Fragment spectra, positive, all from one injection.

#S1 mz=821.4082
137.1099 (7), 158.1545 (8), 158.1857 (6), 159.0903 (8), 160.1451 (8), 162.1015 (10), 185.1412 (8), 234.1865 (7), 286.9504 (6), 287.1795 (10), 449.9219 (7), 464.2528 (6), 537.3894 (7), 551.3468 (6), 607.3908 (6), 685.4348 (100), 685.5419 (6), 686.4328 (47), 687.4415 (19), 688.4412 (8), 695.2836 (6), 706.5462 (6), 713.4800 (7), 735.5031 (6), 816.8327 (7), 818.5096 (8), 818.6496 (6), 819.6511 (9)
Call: Fragments with one fitting formula: 160.1451 C7H18N3O+, 158.1545 C9H20NO+. No formula scored well. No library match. RT 13.1 min.

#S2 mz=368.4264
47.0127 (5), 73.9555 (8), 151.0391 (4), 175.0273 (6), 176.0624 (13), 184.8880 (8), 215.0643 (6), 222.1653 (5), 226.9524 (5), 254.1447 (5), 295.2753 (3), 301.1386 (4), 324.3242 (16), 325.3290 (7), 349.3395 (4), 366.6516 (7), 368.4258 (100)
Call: Best ion formula, uncertain: C25H54N+. A better scan would help confirm this. RT 12.7 min.

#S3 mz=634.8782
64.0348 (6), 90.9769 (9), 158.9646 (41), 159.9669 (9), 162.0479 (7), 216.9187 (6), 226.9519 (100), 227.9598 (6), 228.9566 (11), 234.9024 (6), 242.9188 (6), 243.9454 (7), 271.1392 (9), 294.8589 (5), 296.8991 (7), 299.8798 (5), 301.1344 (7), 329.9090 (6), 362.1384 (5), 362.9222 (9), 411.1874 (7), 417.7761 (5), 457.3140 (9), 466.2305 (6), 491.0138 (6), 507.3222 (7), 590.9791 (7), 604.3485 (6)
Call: Likely inorganic or metal-containing ion. A better scan would help confirm this. Confidence 0.78. RT 13.2 min.

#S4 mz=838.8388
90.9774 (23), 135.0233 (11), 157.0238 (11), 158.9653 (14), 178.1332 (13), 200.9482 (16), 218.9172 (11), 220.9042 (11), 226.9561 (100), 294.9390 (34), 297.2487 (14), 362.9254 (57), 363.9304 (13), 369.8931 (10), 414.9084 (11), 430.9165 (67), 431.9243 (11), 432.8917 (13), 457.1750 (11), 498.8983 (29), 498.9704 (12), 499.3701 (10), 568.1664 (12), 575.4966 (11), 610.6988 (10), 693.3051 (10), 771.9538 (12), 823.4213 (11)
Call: Likely salt cluster ion: C12H12O24Na13+. A better scan would help confirm this. Confidence 0.69. RT 13.2 min.

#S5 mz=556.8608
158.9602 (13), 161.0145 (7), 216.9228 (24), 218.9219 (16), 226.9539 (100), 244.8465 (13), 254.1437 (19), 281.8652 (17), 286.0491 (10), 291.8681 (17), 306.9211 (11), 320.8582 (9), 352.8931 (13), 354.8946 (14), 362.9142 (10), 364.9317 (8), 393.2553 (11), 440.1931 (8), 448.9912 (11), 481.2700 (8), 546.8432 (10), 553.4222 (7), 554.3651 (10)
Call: Ranked ion formulas (unconfirmed): C10H13BrCl2KN2O13+, score 0.66. If right, neutral C10H13BrCl2N2O13, [M+K]+. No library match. RT 13.3 min.

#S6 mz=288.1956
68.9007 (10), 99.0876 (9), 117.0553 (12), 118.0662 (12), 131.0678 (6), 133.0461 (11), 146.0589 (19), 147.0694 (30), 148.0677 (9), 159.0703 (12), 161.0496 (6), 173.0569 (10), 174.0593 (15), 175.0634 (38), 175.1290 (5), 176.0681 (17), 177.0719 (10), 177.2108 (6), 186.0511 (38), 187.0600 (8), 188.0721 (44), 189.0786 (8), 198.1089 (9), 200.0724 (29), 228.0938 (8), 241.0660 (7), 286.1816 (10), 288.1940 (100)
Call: The ion is C18H26NO2+. RT 12.9 min.

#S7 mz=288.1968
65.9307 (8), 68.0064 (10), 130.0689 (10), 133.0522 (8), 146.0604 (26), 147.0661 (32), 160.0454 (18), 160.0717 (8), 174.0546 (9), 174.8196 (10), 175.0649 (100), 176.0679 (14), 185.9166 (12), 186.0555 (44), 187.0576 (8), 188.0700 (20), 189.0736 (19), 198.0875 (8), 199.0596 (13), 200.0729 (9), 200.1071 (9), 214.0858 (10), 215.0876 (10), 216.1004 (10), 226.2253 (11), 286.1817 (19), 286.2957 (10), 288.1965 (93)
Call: The ion is C18H26NO2+. Much of the strong signal is not assigned to this ion. RT 11.8 min.

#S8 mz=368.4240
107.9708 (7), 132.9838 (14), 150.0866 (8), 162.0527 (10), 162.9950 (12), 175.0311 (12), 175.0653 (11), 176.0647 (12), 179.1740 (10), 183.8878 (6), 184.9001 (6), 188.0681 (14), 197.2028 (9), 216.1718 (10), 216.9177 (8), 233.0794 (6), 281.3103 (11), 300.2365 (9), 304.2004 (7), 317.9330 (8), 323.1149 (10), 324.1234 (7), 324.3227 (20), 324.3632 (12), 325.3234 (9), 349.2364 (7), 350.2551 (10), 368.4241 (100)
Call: Best ion formula, uncertain: C25H54N+. A better scan would help confirm this. RT 12.2 min.

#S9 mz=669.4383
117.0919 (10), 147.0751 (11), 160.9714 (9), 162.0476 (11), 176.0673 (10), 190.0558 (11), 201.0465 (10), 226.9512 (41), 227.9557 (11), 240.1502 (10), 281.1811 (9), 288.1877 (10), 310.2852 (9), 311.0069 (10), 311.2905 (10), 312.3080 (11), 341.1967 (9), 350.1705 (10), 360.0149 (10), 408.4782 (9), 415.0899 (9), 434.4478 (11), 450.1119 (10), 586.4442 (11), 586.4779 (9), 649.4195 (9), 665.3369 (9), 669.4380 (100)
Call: Fragments with one fitting formula: 147.0751 C5H11N2O3+, 117.0919 C6H13O2+. No formula scored well. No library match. RT 11.9 min.

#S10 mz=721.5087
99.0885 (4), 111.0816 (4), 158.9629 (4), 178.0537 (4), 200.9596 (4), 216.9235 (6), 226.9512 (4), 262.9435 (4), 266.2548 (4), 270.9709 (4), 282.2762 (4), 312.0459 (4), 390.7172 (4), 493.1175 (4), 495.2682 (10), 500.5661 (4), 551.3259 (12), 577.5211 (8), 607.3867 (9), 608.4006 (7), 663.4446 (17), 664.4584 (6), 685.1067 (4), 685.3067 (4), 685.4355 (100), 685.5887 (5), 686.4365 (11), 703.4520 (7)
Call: Best ion formula, uncertain: C44H70N2O4P+. This ion alone may not settle the call. Much of the strong signal is not assigned to this ion. RT 13.0 min.

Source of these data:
Study organism: Homo sapiens
Acquired on: maXis
Study design: Clinical bacterial isolates from cystic fibrosis patients were grown on Todd Hewitt agar and profiled by LC-MS. Runs include isolates of several species plus blanks and mixed controls.
Preparation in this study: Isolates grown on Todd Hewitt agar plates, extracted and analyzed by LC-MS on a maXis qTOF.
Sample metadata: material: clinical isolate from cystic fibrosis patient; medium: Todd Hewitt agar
Data set: CF Strains Todd Hewitt Agar
